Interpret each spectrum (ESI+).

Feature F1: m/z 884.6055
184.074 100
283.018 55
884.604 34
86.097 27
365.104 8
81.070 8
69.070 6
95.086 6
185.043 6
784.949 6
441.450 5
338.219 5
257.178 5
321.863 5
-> Fragments with one fitting formula: 95.086 C7H11+, 86.097 C5H12N+, 81.070 C6H9+, 69.070 C5H9+. It comes off at 7.7 min.

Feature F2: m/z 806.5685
146.982 100 C2H5NaO4P+
86.097 48 C5H12N+
184.074 47
623.504 22
95.086 16 C7H11+
81.070 15 C6H9+
67.055 10 C5H7+
69.070 8 C5H9+
806.567 6 C44H82NNaO8P+ (precursor)
57.070 4 C4H9+
83.086 4 C6H11+
71.073 4
109.101 4
747.486 4
-> C44H82NNaO8P+; most likely C44H82NO8P as [M+Na]+. No structure assigned. Likely class: Glycerophospholipids. It comes off at 7.7 min.

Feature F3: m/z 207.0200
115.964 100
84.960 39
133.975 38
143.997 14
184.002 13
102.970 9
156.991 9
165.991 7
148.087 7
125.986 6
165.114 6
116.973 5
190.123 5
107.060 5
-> Likely inorganic or metal-containing ion. It comes off at 7.7 min.

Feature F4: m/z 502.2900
120.966 100
164.009 87 C2H8NNaO4P+
361.274 81
339.290 78 C21H39O3+
459.248 74 C21H41NaO7P+
72.081 44 C4H10N+
120.081 41 C8H10N+
95.086 33 C7H11+
502.289 33 C23H46NNaO7P+ (precursor)
81.070 28 C6H9+
89.107 25
67.055 19 C5H7+
93.070 19 C7H9+
69.070 19 C5H9+
-> Ion formula C23H46NNaO7P+; adduct and structure open. Likely class: Glycerophospholipids. It comes off at 7.7 min.

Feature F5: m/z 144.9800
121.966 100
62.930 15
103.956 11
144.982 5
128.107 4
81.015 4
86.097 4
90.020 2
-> Likely inorganic or metal-containing ion. A better scan would help confirm this. It comes off at 7.7 min.

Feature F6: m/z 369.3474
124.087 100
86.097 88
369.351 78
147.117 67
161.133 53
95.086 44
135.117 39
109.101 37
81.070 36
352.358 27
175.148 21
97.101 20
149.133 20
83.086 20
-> Fragments with one fitting formula: 161.133 C12H17+, 149.133 C11H17+, 147.117 C11H15+, 135.117 C10H15+, 109.101 C8H13+, 97.101 C7H13+, 95.086 C7H11+, 86.097 C5H12N+, 83.086 C6H11+, 81.070 C6H9+. Possible markers: 86.097 (leucine or isoleucine immonium). It comes off at 7.7 min.

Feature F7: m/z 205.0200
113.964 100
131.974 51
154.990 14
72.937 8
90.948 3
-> Likely inorganic or metal-containing ion. It comes off at 7.8 min.

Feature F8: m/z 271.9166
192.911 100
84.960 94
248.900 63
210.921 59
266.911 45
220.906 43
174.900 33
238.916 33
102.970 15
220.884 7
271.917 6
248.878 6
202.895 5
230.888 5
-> Likely inorganic or metal-containing ion. It comes off at 7.8 min.

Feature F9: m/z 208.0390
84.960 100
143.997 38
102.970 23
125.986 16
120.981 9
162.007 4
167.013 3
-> Reads as calcium adduct ion (CaC7H10N3O2+). It comes off at 7.8 min.

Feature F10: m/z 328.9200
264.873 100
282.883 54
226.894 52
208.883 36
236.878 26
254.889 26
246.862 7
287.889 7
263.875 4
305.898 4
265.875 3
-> Likely inorganic or metal-containing ion. It comes off at 7.8 min.

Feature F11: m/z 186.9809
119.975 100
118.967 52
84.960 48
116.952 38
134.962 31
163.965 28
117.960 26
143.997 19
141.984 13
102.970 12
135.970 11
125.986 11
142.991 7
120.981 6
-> Likely inorganic or metal-containing ion. It comes off at 7.8 min.

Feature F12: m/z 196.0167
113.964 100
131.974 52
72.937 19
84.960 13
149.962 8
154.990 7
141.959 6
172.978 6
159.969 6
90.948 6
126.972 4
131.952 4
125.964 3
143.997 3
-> Likely inorganic or metal-containing ion. It comes off at 7.8 min.

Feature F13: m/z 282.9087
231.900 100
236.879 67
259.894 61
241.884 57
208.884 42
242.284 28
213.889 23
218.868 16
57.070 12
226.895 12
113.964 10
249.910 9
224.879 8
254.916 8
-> Likely inorganic or metal-containing ion. It comes off at 7.8 min.

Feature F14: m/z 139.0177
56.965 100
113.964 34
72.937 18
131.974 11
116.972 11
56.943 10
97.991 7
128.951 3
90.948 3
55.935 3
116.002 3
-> Likely inorganic or metal-containing ion. It comes off at 7.8 min.

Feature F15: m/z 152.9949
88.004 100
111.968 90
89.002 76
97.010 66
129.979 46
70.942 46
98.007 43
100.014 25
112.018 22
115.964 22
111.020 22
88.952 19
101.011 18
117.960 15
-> Likely inorganic or metal-containing ion. A better scan would help confirm this. It comes off at 7.8 min.

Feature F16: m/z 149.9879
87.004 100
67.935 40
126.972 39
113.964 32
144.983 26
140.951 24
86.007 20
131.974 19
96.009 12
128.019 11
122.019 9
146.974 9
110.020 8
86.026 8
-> Likely inorganic or metal-containing ion. It comes off at 7.8 min.

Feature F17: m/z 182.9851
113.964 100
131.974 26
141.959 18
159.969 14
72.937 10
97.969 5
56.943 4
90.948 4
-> Likely inorganic or metal-containing ion. It comes off at 7.8 min.

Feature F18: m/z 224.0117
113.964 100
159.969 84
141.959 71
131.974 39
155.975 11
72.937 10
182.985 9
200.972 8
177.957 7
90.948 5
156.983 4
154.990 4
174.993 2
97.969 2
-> Likely inorganic or metal-containing ion. It comes off at 7.8 min.

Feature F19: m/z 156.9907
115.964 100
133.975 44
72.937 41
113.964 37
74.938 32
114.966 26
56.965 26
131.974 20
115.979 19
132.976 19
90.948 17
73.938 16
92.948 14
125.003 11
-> Likely inorganic or metal-containing ion. It comes off at 7.8 min.

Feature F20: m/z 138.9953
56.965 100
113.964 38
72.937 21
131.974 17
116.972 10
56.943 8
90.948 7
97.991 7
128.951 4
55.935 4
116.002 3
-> Likely inorganic or metal-containing ion. It comes off at 7.8 min.

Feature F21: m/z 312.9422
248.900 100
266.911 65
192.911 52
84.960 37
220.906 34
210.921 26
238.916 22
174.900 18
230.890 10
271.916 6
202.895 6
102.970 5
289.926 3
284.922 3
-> Likely inorganic or metal-containing ion. It comes off at 7.8 min.

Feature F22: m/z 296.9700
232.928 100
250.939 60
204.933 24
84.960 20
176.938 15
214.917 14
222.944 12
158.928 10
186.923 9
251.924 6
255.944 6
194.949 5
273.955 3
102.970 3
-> Likely inorganic or metal-containing ion. It comes off at 7.8 min.

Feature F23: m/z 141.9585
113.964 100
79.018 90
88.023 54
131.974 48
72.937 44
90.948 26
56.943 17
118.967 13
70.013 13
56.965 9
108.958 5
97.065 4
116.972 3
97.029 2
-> Likely inorganic or metal-containing ion. It comes off at 7.8 min.

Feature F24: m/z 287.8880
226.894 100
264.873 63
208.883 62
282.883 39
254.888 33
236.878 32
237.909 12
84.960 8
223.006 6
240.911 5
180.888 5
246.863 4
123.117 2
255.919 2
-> Likely inorganic or metal-containing ion. It comes off at 7.9 min.

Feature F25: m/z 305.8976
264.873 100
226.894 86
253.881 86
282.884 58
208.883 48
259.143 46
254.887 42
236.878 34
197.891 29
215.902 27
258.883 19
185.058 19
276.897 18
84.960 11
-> Likely inorganic or metal-containing ion. It comes off at 7.9 min.

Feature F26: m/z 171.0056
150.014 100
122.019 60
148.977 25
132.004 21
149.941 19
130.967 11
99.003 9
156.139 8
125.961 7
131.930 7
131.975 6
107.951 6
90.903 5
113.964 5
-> Likely inorganic or metal-containing ion. A better scan would help confirm this. It comes off at 7.9 min.

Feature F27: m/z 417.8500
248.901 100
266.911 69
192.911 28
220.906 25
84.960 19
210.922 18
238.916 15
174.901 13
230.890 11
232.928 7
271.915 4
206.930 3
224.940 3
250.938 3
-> Likely inorganic or metal-containing ion. It comes off at 7.9 min.

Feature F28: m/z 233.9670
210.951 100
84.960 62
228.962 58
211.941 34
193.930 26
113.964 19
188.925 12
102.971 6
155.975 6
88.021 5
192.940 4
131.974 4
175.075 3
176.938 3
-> Likely inorganic or metal-containing ion. It comes off at 7.9 min.

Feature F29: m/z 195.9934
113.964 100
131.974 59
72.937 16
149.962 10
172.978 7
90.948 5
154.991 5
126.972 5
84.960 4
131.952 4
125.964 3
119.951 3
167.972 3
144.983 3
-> Likely inorganic or metal-containing ion. It comes off at 7.9 min.

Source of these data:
Species: Homo sapiens
Acquired on: Q Exactive
Study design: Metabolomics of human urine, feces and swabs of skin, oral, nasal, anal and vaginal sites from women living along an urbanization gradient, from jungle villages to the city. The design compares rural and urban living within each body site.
Sample metadata: method: C18 positive ESI, Q Exactive; clinical group: healthy; extract: ethanol-water (9:1); material: feces
Project: Amerindians UrbanizationGradient
MassIVE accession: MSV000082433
